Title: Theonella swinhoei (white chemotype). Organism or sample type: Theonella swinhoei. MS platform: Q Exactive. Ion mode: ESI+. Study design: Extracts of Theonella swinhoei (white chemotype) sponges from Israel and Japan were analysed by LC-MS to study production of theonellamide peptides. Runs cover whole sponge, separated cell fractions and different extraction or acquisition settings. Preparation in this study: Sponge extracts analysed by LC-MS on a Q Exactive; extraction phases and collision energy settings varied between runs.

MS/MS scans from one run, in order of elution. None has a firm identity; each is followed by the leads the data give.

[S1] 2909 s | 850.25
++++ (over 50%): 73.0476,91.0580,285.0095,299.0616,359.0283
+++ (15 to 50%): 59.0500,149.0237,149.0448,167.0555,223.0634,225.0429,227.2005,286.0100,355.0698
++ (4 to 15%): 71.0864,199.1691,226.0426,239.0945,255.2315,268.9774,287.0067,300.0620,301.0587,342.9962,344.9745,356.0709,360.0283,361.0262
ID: Likely siloxane background ion.

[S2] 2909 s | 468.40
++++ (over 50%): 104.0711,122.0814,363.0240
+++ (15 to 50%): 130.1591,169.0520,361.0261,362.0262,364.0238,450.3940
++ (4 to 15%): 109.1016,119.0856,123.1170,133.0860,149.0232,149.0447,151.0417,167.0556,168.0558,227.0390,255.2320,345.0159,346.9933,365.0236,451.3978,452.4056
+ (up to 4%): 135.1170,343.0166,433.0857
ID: Low-mass fragments fit 169.0520 C9H5N4+, 130.1591 C8H20N+, 123.1170 C9H15+, 122.0814 C4H12NO3+, 109.1016 C8H13+, 104.0711 C4H10NO2+.

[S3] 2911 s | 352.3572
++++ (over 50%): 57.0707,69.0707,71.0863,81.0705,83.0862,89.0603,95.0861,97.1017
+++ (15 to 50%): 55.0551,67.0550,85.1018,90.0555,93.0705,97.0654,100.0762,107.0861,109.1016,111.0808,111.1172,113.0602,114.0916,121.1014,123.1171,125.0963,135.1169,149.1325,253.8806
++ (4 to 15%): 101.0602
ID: Low-mass fragments fit 135.1169 C10H15+, 125.0963 C8H13O+, 123.1171 C9H15+, 121.1014 C9H13+, 114.0916 C6H12NO+, 113.0602 C6H9O2+, 111.1172 C8H15+, 111.0808 C7H11O+, 109.1016 C8H13+, 107.0861 C8H11+, 101.0602 C5H9O2+, 100.0762 C5H10NO+, 97.1017 C7H13+, 97.0654 C6H9O+, 95.0861 C7H11+, 93.0705 C7H9+, 90.0555 C3H8NO2+, 89.0603 C4H9O2+, 85.1018 C6H13+, 83.0862 C6H11+, 81.0705 C6H9+, 71.0863 C5H11+, 69.0707 C5H9+, 67.0550 C5H7+, 57.0707 C4H9+, 55.0551 C4H7+. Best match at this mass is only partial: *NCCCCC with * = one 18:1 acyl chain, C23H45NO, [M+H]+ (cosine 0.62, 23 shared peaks).
